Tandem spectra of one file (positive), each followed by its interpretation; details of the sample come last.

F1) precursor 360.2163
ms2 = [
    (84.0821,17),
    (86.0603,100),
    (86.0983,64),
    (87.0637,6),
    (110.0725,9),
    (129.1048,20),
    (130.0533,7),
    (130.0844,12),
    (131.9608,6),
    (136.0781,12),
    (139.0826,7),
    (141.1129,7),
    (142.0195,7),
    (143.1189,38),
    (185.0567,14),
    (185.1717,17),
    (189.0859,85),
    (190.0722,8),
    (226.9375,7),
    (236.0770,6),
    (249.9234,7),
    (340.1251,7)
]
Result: Best ion formula, uncertain: C21H30NO4+. A better scan would help confirm this. Much of the strong signal is not assigned to this ion. Elutes at 1.6 min.

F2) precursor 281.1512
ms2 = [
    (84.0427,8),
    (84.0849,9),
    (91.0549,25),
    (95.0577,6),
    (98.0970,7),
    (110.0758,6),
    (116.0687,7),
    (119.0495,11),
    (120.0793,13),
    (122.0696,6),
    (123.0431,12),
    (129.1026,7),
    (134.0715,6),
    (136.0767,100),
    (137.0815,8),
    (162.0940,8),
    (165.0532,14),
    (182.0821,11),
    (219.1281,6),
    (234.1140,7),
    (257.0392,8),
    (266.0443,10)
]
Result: Best ion formula, uncertain: C14H21N2O4+. Elutes at 1.4 min.

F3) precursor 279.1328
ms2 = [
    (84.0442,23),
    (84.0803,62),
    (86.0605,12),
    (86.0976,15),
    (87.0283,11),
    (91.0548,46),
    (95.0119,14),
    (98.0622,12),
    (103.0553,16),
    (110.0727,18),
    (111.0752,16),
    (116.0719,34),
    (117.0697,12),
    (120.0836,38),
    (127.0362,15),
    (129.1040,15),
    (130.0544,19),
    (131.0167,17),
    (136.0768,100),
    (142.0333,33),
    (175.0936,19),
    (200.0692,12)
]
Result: Best ion formula, uncertain: C14H19N2O4+. A better scan would help confirm this. Elutes at 1.7 min.

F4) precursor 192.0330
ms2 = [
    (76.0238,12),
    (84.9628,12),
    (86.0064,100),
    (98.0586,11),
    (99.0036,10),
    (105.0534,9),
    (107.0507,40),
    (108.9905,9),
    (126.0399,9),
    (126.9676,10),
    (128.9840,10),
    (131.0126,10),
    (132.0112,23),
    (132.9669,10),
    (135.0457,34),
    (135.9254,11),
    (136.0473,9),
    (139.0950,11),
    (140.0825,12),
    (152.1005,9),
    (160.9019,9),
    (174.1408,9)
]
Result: Best ion formula, uncertain: C6H10NO4S+. Elutes at 1.5 min.

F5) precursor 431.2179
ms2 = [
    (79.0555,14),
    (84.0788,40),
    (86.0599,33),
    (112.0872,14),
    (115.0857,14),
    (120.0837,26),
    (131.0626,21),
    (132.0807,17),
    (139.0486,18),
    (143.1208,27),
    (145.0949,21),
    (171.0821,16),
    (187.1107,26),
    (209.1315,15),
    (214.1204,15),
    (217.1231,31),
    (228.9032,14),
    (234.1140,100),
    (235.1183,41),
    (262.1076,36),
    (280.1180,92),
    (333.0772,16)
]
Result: Best ion formula, uncertain: C23H31N2O6+. Estimated probability 0.53. Elutes at 1.7 min.
Peak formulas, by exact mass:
86.0599 = C4H8NO+
115.0857 = C5H11N2O+
132.0807 = C9H10N+
187.1107 = C13H15O+
209.1315 = C16H17+
217.1231 = C14H17O2+
234.1140 = C16H14N2+•
262.1076 = C14H16NO4+
280.1180 = C14H18NO5+

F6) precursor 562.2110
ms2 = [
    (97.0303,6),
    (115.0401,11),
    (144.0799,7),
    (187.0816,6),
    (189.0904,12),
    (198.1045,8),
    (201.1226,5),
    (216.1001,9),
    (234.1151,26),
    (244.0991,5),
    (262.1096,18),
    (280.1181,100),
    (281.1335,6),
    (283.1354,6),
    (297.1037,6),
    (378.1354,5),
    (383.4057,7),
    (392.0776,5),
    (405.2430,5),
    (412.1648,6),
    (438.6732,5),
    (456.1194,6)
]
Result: Best ion formula, uncertain: C24H36NO14+. A better scan would help confirm this. Estimated probability 0.72. Elutes at 1.5 min.
Peak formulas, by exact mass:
144.0799 = C10H10N+
189.0904 = C12H13O2+
280.1181 = C14H18NO5+
281.1335 = C22H17+

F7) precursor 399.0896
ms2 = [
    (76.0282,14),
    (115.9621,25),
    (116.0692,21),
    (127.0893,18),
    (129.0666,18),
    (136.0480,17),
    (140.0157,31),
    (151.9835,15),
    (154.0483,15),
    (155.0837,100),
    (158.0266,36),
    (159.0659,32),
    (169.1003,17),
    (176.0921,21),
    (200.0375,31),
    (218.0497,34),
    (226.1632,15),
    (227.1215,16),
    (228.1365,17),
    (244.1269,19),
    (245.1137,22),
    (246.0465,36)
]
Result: Low-mass fragments fit 169.1003 C13H13+. Elutes at 1.4 min.

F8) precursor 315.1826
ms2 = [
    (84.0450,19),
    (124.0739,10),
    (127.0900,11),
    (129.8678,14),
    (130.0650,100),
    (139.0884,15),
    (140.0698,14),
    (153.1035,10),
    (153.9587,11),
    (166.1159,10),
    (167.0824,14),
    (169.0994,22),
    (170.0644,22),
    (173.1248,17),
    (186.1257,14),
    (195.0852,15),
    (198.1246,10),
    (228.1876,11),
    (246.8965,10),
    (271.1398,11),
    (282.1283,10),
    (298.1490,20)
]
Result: Best ion formula, uncertain: C17H23N4O2+. A better scan would help confirm this. Elutes at 1.7 min.

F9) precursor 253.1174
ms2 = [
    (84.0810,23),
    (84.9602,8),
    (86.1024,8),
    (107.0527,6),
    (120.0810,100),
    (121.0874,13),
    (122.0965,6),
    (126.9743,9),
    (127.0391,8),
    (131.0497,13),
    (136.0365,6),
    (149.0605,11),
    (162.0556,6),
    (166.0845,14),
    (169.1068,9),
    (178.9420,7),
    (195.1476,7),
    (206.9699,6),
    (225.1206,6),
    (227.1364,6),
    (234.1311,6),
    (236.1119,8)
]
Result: Likely formula C12H16N2O4 ([M+H]+, ion C12H17N2O4+). A better scan would help confirm this. Estimated probability 0.79. Elutes at 1.7 min.
Peak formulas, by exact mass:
84.0810 = C5H10N+
120.0810 = C8H10N+
122.0965 = C8H12N+
127.0391 = C6H7O3+
131.0497 = C9H7O+
149.0605 = C9H9O2+
162.0556 = C9H8NO2+ (loss of C3H9NO2)
Structure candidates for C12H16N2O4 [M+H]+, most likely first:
H-Phe-Ser-OH, NC(Cc1ccccc1)C(=O)NC(CO)C(=O)O (11%)
Ser-phe, NC(CO)C(=O)NC(Cc1ccccc1)C(=O)O (4%)
something else (85%)

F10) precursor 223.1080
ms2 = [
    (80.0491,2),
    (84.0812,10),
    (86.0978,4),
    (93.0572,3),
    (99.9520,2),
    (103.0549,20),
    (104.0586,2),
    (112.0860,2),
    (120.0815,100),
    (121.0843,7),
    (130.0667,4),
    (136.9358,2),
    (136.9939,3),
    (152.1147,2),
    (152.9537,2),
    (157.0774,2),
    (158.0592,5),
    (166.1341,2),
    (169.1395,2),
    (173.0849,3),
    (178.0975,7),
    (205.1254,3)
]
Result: Likely formula C11H14N2O3 ([M+H]+, ion C11H15N2O3+). Likely class: Carboxylic acids and derivatives. Estimated probability 0.86. Elutes at 1.4 min.
Peak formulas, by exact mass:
84.0812 = C5H10N+
103.0549 = C8H7+
120.0815 = C8H10N+
158.0592 = C10H8NO+ (loss of CH7NO2)

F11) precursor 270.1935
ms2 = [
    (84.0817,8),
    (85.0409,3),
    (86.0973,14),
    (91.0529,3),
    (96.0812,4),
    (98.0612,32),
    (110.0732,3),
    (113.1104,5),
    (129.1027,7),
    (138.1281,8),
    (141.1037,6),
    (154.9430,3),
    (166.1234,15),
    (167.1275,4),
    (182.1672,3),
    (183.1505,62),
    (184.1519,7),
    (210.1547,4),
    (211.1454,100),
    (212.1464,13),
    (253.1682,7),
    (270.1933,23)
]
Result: Best ion formula, uncertain: C12H24N5O2+. A better scan would help confirm this. Elutes at 1.8 min.

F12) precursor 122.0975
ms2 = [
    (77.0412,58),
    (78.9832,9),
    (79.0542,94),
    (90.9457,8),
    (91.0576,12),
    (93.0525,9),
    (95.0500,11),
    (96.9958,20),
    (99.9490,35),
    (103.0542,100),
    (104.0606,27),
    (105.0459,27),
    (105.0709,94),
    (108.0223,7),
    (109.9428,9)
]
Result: Mass differences fit NH3 to 105.0709. Low-mass fragments fit 79.0542 C6H7+. Elutes at 1.4 min.

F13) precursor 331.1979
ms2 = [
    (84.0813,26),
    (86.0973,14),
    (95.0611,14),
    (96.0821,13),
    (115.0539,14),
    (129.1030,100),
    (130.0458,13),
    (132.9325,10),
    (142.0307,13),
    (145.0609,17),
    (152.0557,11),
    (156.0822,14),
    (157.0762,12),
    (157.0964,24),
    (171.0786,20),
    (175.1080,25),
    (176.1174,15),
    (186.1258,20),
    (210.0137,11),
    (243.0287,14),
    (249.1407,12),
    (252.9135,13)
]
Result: Best ion formula, uncertain: C14H27N4O5+. Estimated probability 0.53. Elutes at 1.5 min.
Peak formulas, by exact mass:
84.0813 = C5H10N+
86.0973 = C5H12N+
95.0611 = C5H7N2+
115.0539 = C9H7+
129.1030 = C6H13N2O+
145.0609 = C5H9N2O3+
152.0557 = C4H10NO5+
157.0762 = C10H9N2+
157.0964 = C7H13N2O2+
171.0786 = C10H9N3+•
175.1080 = C7H15N2O3+
176.1174 = C10H14N3+

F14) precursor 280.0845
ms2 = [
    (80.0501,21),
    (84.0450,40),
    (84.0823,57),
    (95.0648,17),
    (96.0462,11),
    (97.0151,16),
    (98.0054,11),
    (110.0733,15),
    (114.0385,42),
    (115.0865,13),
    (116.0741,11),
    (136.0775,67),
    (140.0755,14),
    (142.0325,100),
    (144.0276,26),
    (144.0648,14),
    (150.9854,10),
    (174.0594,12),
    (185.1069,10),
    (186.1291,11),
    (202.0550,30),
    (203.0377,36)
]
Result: Composition C10H18NO6S+; not identified further. A better scan would help confirm this. Elutes at 1.6 min.

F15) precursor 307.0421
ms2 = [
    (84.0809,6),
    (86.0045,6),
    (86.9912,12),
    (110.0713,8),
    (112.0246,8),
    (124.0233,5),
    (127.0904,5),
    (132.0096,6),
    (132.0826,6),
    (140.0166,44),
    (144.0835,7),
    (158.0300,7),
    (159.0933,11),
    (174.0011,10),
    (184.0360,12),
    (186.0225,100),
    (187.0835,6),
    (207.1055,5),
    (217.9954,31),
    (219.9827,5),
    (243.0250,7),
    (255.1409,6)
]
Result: Best ion formula, uncertain: C10H15N2O5S2+. A better scan would help confirm this. Estimated probability 0.66. Elutes at 1.6 min.
Peak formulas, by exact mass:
84.0809 = C5H10N+
112.0246 = CH6NO5+
124.0233 = C2H6NO5+
140.0166 = C6H6NOS+
144.0835 = C7H14NS+
184.0360 = C8H8O5+•
186.0225 = C7H8NO3S+
217.9954 = C10H6N2S2+•
243.0250 = C9H11N2O2S2+ (loss of CH2O2 + H2O)

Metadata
Mass spectrometer: maXis
Preparation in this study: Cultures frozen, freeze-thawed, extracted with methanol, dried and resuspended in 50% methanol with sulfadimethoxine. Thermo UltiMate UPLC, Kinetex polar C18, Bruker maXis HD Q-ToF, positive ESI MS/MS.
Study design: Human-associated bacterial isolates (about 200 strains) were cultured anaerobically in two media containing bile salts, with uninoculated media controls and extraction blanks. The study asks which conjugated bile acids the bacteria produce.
This injection: extract: methanol; medium: fecal culture medium with bile salts; strain: Bifidobacterium longum subsp. longum 44B; time: 72 h anaerobic incubation; run type: medium control; method: polar C18 reverse phase, positive ESI, maXis Q-ToF
Title: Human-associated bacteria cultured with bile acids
